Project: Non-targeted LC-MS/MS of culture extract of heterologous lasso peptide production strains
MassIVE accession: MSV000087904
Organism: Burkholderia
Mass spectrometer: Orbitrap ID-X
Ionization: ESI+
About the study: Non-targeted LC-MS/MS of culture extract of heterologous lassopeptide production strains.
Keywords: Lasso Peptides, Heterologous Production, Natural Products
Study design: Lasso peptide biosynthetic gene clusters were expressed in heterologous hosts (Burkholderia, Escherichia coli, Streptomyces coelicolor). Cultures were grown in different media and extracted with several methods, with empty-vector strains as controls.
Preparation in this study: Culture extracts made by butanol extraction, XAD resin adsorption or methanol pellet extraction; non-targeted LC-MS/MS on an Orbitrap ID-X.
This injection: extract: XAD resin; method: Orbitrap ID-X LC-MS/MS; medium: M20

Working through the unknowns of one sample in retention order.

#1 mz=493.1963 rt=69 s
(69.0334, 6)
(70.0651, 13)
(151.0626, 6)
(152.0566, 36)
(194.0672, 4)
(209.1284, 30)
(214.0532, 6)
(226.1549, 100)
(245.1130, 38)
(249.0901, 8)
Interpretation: Low-mass fragments fit 70.0651 C4H8N+, 69.0334 C4H5O+. Formula: undetermined. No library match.

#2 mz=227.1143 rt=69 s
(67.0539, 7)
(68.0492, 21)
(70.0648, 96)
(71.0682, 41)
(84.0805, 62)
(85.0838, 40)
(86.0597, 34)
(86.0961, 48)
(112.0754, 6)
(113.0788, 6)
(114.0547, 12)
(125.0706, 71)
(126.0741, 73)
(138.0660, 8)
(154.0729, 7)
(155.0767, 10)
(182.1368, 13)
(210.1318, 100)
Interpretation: Tentative composition C9H15N4O3+. Class: Azoles. Estimated probability 0.90.
Assigned peaks: 67.0539 C5H7+; 68.0492 C4H6N+; 70.0648 C4H8N+; 84.0805 C5H10N+; 86.0597 C4H8NO+; 86.0961 C5H12N+; 112.0754 C6H10NO+; 114.0547 C5H8NO2+; 125.0706 C6H9N2O+; 138.0660 C6H8N3O+ (C3H7NO2 lost)

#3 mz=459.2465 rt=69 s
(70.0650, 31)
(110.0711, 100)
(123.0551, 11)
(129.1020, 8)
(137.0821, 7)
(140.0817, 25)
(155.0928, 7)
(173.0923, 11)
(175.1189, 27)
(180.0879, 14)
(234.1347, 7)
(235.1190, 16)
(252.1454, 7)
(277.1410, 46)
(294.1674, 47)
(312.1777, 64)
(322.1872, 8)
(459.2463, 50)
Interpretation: C21H31N8O4+; most likely C21H30N8O4 as [M+H]+. No structure assigned. Class: Polypeptides. Estimated probability 0.75.
Structure candidates for C21H30N8O4 [M+H]+, most likely first: 20% NC(N)=NCCCC(NC(=O)C(N)Cc1cnc[nH]1)C(=O)NC(Cc1ccccc1)C(=O)O; 18% NC(N)=NCCCC(N)C(=O)NC(Cc1cnc[nH]1)C(=O)NC(Cc1ccccc1)C(=O)O; 15% NC(N)=NCCCC(NC(=O)C(Cc1ccccc1)NC(=O)C(N)Cc1cnc[nH]1)C(=O)O; 5% NC(N)=NCCCC(NC(=O)C(Cc1cnc[nH]1)NC(=O)C(N)Cc1ccccc1)C(=O)O; 42% none of these
Assigned peaks: 70.0650 C4H8N+; 110.0711 C5H8N3+; 123.0551 C6H7N2O+; 129.1020 C6H13N2O+; 137.0821 C6H9N4+; 140.0817 C6H10N3O+; 155.0928 C6H11N4O+; 173.0923 C7H13N2O3+; 175.1189 C6H15N4O2+; 180.0879 C7H10N5O+; 234.1347 C11H16N5O+; 235.1190 C11H15N4O2+; 252.1454 C11H18N5O2+; 277.1410 C12H17N6O2+; 294.1674 C12H20N7O2+; 312.1777 C12H22N7O3+; 322.1872 C15H24N5O3+; 459.2463 C21H31N8O4+ precursor

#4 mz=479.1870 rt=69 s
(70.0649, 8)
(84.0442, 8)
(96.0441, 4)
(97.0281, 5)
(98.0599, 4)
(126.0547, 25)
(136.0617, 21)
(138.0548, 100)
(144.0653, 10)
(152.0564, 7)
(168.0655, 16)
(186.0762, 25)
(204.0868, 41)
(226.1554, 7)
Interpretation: Likely (NAG)(NAM)-None, CC(=O)NC1C(OC2C(CO)OC(O)C(NC(C)=O)C2OC(C)C(=O)O)OC(CO)C(O)C1O or a close isomer (C19H32N2O13, [M+H-H2O]+). Class: Organooxygen compounds. Estimated probability 0.80.
Structure candidates, most likely first: 47% (NAG)(NAM)-None, CC(=O)NC1C(OC2C(CO)OC(O)C(NC(C)=O)C2OC(C)C(=O)O)OC(CO)C(O)C1O as [M+H-H2O]+; 7% (NAG)(anNAM)-None, CC(=O)NC1C(OC2C3COC(O3)C(NC(C)=O)C2OC(C)C(=O)O)OC(CO)C(O)C1O as [M+H]+; 7% beta-MurNAc-(1->4)-GlcpNAc, CC(=O)NC1C(O)OC(CO)C(OC2OC(CO)C(O)C(OC(C)C(=O)O)C2NC(C)=O)C1O as [M+H-H2O]+; 3% CC(=O)NC1C(OC(=O)C(C)OC2C(O)C(CO)OC(O)C2NC(C)=O)OC(CO)C(O)C1O as [M+H-H2O]+; 36% none of these
Assigned peaks: 70.0649 C4H8N+; 84.0442 C4H6NO+; 96.0441 C5H6NO+; 97.0281 C5H5O2+; 98.0599 C5H8NO+; 126.0547 C6H8NO2+; 138.0548 C7H8NO2+; 144.0653 C6H10NO3+; 168.0655 C8H10NO3+; 186.0762 C8H12NO4+; 204.0868 C8H14NO5+

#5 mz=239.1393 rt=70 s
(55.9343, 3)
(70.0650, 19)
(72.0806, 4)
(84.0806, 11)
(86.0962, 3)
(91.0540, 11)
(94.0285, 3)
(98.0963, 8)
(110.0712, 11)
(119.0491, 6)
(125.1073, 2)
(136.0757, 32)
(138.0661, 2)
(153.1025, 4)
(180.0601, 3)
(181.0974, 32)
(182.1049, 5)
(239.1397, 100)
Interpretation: Tentative composition C12H19N2O3+. Estimated probability 0.64.
Assigned peaks: 70.0650 C4H8N+; 72.0806 C4H10N+; 84.0806 C5H10N+; 86.0962 C5H12N+; 91.0540 C7H7+; 94.0285 C5H4NO+; 98.0963 C6H12N+; 119.0491 C8H7O+; 125.1073 C7H13N2+; 136.0757 C8H10NO+; 153.1025 C8H13N2O+ (C4H6O2 lost); 181.0974 C9H13N2O2+ (C3H6O lost); 182.1049 C9H14N2O2+•; 239.1397 C12H19N2O3+ precursor

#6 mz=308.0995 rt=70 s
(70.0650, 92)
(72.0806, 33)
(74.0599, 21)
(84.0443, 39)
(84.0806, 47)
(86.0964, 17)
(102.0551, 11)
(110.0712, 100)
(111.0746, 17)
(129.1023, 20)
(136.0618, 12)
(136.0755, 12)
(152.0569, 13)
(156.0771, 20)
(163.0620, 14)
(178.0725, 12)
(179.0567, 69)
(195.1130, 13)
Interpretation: Tentative composition C12H14N5O5+. A better scan would help confirm this. Estimated probability 0.84.
Assigned peaks: 70.0650 C4H8N+; 72.0806 C4H10N+; 74.0599 C3H8NO+; 84.0443 C4H6NO+; 84.0806 C5H10N+; 102.0551 C4H8NO2+; 110.0712 C5H8N3+; 136.0618 C5H6N5+; 136.0755 C8H10NO+; 152.0569 C5H6N5O+; 156.0771 C6H10N3O2+; 163.0620 C7H7N4O+; 178.0725 C7H8N5O+; 179.0567 C7H7N4O2+

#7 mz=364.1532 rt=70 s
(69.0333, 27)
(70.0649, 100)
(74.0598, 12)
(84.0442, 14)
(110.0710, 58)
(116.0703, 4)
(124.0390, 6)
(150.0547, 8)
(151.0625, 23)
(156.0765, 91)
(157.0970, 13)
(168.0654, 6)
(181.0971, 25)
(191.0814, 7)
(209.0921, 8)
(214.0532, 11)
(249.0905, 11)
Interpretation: Low-mass fragments fit 168.0654 C8H10NO3+, 157.0970 C7H13N2O2+, 156.0765 C6H10N3O2+, 110.0710 C5H8N3+, 84.0442 C4H6NO+, 74.0598 C3H8NO+, 70.0649 C4H8N+, 69.0333 C4H5O+. Possible markers: 110.0710 (histidine immonium), 70.0649 (proline immonium). Tentative formulas, best first: C14H26N3O6S+ (100% of fragment height). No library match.

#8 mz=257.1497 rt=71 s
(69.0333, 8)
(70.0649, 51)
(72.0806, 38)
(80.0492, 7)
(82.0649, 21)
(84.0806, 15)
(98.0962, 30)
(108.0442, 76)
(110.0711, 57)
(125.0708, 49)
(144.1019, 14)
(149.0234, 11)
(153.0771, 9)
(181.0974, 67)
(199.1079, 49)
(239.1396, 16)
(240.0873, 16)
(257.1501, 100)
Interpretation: Tentative composition C12H21N2O4+. Estimated probability 0.67.
Assigned peaks: 69.0333 C4H5O+; 70.0649 C4H8N+; 72.0806 C4H10N+; 80.0492 C5H6N+; 82.0649 C5H8N+; 84.0806 C5H10N+; 98.0962 C6H12N+; 108.0442 C6H6NO+; 125.0708 C6H9N2O+; 144.1019 C7H14NO2+; 181.0974 C9H13N2O2+ (C3H8O2 lost); 199.1079 C9H15N2O3+ (C3H6O lost); 239.1396 C12H19N2O3+ (H2O lost); 257.1501 C12H21N2O4+ precursor

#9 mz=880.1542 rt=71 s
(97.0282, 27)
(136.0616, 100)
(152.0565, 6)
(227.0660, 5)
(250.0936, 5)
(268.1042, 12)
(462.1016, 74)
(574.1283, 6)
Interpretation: [M+H]+ of C28H35N9O20P2; a weak lead is Nc1ncnc2c1ncn2C1OC(CO)C(OP(=O)(O)OCC2OC(n3ccc(=O)[nH]c3=O)C(O)C2OP(=O)(O)OCC2OC(n3ccc(=O)[nH]c3=O)C(O)C2O)C1O or something close to it. Class: Pyrimidine nucleotides. Estimated probability 0.52.
Structure candidates for C28H35N9O20P2 [M+H]+, most likely first: 30% Nc1ncnc2c1ncn2C1OC(COP(=O)(O)OC2C(COP(=O)(O)OC3C(CO)OC(n4ccc(=O)[nH]c4=O)C3O)OC(n3ccc(=O)[nH]c3=O)C2O)C(O)C1O; 28% Nc1ncnc2c1ncn2C1OC(CO)C(OP(=O)(O)OCC2OC(n3ccc(=O)[nH]c3=O)C(O)C2OP(=O)(O)OCC2OC(n3ccc(=O)[nH]c3=O)C(O)C2O)C1O; 3% Nc1ncnc2c1ncn2C1OC(COP(=O)(O)OC2C(CO)OC(n3ccc(=O)[nH]c3=O)C2O)C(OP(=O)(O)OCC2OC(n3ccc(=O)[nH]c3=O)C(O)C2O)C1O; 39% none of these
Assigned peaks: 97.0282 C5H5O2+; 136.0616 C5H6N5+; 152.0565 C5H6N5O+

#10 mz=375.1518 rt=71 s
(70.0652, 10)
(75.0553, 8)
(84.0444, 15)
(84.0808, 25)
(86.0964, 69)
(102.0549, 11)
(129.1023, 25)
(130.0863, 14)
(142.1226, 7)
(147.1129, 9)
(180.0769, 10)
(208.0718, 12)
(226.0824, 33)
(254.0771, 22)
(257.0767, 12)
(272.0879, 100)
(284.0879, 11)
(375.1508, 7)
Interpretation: Losses from the precursor: C3H9NO2 to 284.0879. Low-mass fragments fit 147.1129 C6H15N2O2+, 142.1226 C8H16NO+, 130.0863 C6H12NO2+, 129.1023 C6H13N2O+, 102.0549 C4H8NO2+, 86.0964 C5H12N+, 84.0808 C5H10N+, 84.0444 C4H6NO+, 75.0553 C2H7N2O+, 70.0652 C4H8N+. Possible markers: 86.0964 (leucine or isoleucine immonium), 84.0808 (lysine or pipecolate immonium). Tentative formulas, best first: C14H23N4O8+ (100% of fragment height). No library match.

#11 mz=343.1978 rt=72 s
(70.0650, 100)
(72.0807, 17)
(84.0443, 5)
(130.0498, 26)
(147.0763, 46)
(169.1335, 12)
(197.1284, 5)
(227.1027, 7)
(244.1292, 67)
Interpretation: Likely Val-Pro-Gln, CC(C)C(N)C(=O)N1CCCC1C(=O)NC(CCC(N)=O)C(=O)O or a close isomer (C15H26N4O5, [M+H]+). Class: Carboxylic acids and derivatives. Estimated probability 0.70.
Structure candidates for C15H26N4O5 [M+H]+, most likely first: 70% Val-Pro-Gln, CC(C)C(N)C(=O)N1CCCC1C(=O)NC(CCC(N)=O)C(=O)O; 30% none of these
Assigned peaks: 70.0650 C4H8N+; 72.0807 C4H10N+; 84.0443 C4H6NO+; 130.0498 C5H8NO3+; 147.0763 C5H11N2O3+; 169.1335 C9H17N2O+; 197.1284 C10H17N2O2+; 227.1027 C10H15N2O4+; 244.1292 C10H18N3O4+ (C5H9NO lost)

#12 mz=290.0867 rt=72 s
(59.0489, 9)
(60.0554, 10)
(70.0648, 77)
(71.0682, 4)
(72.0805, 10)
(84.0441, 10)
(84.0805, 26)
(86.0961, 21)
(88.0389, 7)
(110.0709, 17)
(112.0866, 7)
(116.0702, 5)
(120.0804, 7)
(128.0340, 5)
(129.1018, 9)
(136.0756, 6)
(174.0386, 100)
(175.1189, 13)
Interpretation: Tentative composition C10H13N5NaO4+. Estimated probability 0.69.
Structure candidates for C10H13N5O4 [M+Na]+, most likely first: 25% 2'-Deoxyguanosine, N=c1nc(O)c2ncn(C3CC(O)C(CO)O3)c2[nH]1; 75% none of these
Assigned peaks: 59.0489 C3H7O+; 70.0648 C4H8N+; 72.0805 C4H10N+; 84.0441 C4H6NO+; 84.0805 C5H10N+; 88.0389 C3H6NO2+; 110.0709 C5H8N3+; 112.0866 C5H10N3+; 116.0702 C5H10NO2+; 120.0804 C8H10N+; 128.0340 C5H6NO3+; 136.0756 C8H10NO+; 174.0386 C5H5N5NaO+

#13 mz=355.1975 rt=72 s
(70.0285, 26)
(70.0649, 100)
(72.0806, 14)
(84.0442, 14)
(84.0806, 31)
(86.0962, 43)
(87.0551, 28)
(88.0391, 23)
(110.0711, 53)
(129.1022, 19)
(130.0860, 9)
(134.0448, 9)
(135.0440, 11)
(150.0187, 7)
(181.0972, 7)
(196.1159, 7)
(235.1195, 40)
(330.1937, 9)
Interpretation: C16H27N4O5+; most likely C16H26N4O5 as [M+H]+. No structure assigned. Estimated probability 0.84.
Assigned peaks: 70.0285 C3H4NO+; 70.0649 C4H8N+; 72.0806 C4H10N+; 84.0442 C4H6NO+; 84.0806 C5H10N+; 86.0962 C5H12N+; 87.0551 C3H7N2O+; 88.0391 C3H6NO2+; 110.0711 C5H8N3+; 129.1022 C6H13N2O+; 130.0860 C6H12NO2+; 134.0448 C4H8NO4+; 135.0440 C8H7O2+; 150.0187 C7H4NO3+; 181.0972 C9H13N2O2+; 235.1195 C11H15N4O2+

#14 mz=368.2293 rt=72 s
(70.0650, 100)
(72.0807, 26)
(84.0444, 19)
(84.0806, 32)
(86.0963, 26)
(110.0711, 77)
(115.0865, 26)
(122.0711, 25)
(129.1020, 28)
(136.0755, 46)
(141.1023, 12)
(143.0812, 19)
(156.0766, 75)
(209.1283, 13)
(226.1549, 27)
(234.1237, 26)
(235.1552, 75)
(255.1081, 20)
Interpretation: Low-mass fragments fit 156.0766 C6H10N3O2+, 143.0812 C6H11N2O2+, 141.1023 C7H13N2O+, 136.0755 C8H10NO+, 122.0711 C6H8N3+, 115.0865 C5H11N2O+, 110.0711 C5H8N3+, 86.0963 C5H12N+, 84.0806 C5H10N+, 84.0444 C4H6NO+, 72.0807 C4H10N+, 70.0650 C4H8N+. Possible markers: 136.0755 (tyrosine immonium), 110.0711 (histidine immonium), 86.0963 (leucine or isoleucine immonium). Tentative formulas, best first: C17H30N5O4+ (100% of fragment height). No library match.

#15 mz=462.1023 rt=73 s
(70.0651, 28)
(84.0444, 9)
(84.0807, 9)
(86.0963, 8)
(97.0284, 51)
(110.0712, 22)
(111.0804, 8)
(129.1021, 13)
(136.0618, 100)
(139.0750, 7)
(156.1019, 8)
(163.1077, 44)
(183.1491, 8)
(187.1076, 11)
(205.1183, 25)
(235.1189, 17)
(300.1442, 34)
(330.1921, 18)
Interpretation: Low-mass fragments fit 163.1077 C6H15N2O3+, 156.1019 C8H14NO2+, 136.0618 C5H6N5+, 129.1021 C6H13N2O+, 111.0804 C7H11O+, 110.0712 C5H8N3+, 97.0284 C5H5O2+, 86.0963 C5H12N+, 84.0807 C5H10N+, 84.0444 C4H6NO+, 70.0651 C4H8N+. Possible markers: 136.0618 (protonated adenine), 110.0712 (histidine immonium), 70.0651 (proline immonium). Tentative formulas, best first: C15H21N5O10P+ (88% of fragment height). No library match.

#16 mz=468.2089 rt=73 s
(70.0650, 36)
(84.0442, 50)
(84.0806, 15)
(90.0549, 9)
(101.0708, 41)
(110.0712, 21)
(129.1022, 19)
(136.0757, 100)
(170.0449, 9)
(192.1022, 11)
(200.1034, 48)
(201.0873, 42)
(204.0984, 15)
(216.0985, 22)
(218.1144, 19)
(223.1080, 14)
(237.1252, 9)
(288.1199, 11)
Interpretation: Tentative composition C20H30N5O8+. Estimated probability 0.58.
Structure candidates for C20H29N5O8 [M+H]+, most likely first: 10% CC(NC(=O)C(CC(N)=O)NC(=O)C(NC(=O)C(N)Cc1ccc(O)cc1)C(C)O)C(=O)O; 90% none of these
Assigned peaks: 70.0650 C4H8N+; 84.0442 C4H6NO+; 84.0806 C5H10N+; 90.0549 C3H8NO2+; 101.0708 C4H9N2O+; 110.0712 C5H8N3+; 129.1022 C6H13N2O+; 136.0757 C8H10NO+; 170.0449 C7H8NO4+; 192.1022 C11H14NO2+; 200.1034 C8H14N3O3+; 201.0873 C8H13N2O4+; 204.0984 C7H14N3O4+; 216.0985 C8H14N3O4+; 218.1144 C8H16N3O4+; 223.1080 C11H15N2O3+

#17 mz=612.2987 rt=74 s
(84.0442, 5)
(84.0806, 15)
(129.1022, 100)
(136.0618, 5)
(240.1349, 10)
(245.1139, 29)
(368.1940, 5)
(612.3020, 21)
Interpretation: Low-mass fragments fit 136.0618 C5H6N5+, 129.1022 C6H13N2O+, 84.0806 C5H10N+. Formula: undetermined. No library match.

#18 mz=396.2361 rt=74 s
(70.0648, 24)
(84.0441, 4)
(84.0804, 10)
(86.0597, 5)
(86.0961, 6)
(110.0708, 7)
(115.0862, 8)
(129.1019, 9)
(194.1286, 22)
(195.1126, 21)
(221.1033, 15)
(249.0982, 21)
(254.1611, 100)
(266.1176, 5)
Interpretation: Low-mass fragments fit 115.0862 C5H11N2O+, 110.0708 C5H8N3+, 86.0961 C5H12N+, 84.0804 C5H10N+, 70.0648 C4H8N+. Possible markers: 70.0648 (proline immonium). Formula: undetermined. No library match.

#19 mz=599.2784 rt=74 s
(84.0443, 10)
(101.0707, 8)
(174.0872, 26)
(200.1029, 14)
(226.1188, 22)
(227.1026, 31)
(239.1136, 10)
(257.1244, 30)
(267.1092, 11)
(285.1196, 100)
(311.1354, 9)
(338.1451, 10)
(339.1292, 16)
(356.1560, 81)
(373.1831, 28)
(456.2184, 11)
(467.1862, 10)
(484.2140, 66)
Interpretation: C24H39N8O10+; most likely C24H38N8O10 as [M+H]+. No structure assigned. A better scan would help confirm this. Estimated probability 0.71.
Assigned peaks: 84.0443 C4H6NO+; 101.0707 C4H9N2O+; 174.0872 C6H12N3O3+; 200.1029 C8H14N3O3+; 226.1188 C10H16N3O3+; 227.1026 C10H15N2O4+; 239.1136 C10H15N4O3+; 257.1244 C10H17N4O4+; 456.2184 C18H30N7O7+; 484.2140 C19H30N7O8+

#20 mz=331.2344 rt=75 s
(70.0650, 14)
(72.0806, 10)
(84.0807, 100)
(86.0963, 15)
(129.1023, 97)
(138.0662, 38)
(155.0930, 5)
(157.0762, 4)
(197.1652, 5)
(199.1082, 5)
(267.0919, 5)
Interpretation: [M+H]+ of C15H30N4O4; a weak lead is Lys-Ala-Leu, CC(C)CC(NC(=O)C(C)NC(=O)C(N)CCCCN)C(=O)O or something close to it. Class: Polypeptides. Estimated probability 0.52.
Structure candidates for C15H30N4O4 [M+H]+, most likely first: 30% Lys-Ala-Ile, CCC(C)C(NC(=O)C(C)NC(=O)C(N)CCCCN)C(=O)O; 12% Lys-Ala-Leu, CC(C)CC(NC(=O)C(C)NC(=O)C(N)CCCCN)C(=O)O; 5% Lys-Ile-Ala, CCC(C)C(NC(=O)C(N)CCCCN)C(=O)NC(C)C(=O)O; 53% none of these
Assigned peaks: 70.0650 C4H8N+; 72.0806 C4H10N+; 84.0807 C5H10N+; 86.0963 C5H12N+; 129.1023 C6H13N2O+; 138.0662 C6H8N3O+; 155.0930 C6H11N4O+; 157.0762 C10H9N2+; 197.1652 C11H21N2O+; 199.1082 C9H15N2O3+

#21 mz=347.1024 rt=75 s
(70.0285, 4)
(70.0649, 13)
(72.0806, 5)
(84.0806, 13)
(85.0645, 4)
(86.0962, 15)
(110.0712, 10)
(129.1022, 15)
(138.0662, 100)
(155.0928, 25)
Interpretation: Low-mass fragments fit 155.0928 C6H11N4O+, 138.0662 C6H8N3O+, 129.1022 C6H13N2O+, 110.0712 C5H8N3+, 86.0962 C5H12N+, 84.0806 C5H10N+, 72.0806 C4H10N+, 70.0649 C4H8N+. Possible markers: 86.0962 (leucine or isoleucine immonium). Tentative formulas, best first: C12H19N4O6S+ (100% of fragment height). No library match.

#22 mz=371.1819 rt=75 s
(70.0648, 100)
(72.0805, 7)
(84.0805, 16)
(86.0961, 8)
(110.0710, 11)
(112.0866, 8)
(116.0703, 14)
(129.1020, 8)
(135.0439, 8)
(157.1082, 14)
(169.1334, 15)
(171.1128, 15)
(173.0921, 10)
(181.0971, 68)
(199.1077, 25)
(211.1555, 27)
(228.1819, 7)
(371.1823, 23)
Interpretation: Low-mass fragments fit 173.0921 C7H13N2O3+, 171.1128 C8H15N2O2+, 169.1334 C9H17N2O+, 157.1082 C6H13N4O+, 116.0703 C5H10NO2+, 112.0866 C5H10N3+, 110.0710 C5H8N3+, 86.0961 C5H12N+, 84.0805 C5H10N+, 72.0805 C4H10N+, 70.0648 C4H8N+. Possible markers: 84.0805 (lysine or pipecolate immonium), 70.0648 (proline immonium). Formula: undetermined. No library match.

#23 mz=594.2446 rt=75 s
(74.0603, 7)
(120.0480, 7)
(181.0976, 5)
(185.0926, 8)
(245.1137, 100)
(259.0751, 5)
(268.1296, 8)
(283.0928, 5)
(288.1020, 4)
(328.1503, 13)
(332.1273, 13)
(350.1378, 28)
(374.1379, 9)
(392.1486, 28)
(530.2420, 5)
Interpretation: Low-mass fragments fit 74.0603 C3H8NO+. Tentative formulas, best first: C31H36N3O9+ (96% of fragment height). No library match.

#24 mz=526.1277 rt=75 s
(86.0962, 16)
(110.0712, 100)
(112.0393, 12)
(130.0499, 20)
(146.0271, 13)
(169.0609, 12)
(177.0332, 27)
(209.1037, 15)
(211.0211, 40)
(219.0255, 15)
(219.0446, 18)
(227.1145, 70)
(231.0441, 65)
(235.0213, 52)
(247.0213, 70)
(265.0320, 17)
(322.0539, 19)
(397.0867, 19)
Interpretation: Low-mass fragments fit 169.0609 C7H9N2O3+, 130.0499 C5H8NO3+, 112.0393 C5H6NO2+, 110.0712 C5H8N3+, 86.0962 C5H12N+. Possible markers: 110.0712 (histidine immonium), 86.0962 (leucine or isoleucine immonium). Tentative formulas, best first: C17H20N9O11+ (93% of fragment height). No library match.

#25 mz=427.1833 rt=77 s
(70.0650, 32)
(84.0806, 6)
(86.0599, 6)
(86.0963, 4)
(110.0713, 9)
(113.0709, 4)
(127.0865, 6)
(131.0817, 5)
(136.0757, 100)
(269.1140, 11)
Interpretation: Low-mass fragments fit 136.0757 C8H10NO+, 127.0865 C6H11N2O+, 110.0713 C5H8N3+, 86.0599 C4H8NO+, 84.0806 C5H10N+, 70.0650 C4H8N+. Possible markers: 136.0757 (tyrosine immonium), 70.0650 (proline immonium). Tentative formulas, best first: C18H27N4O8+ (97% of fragment height). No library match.
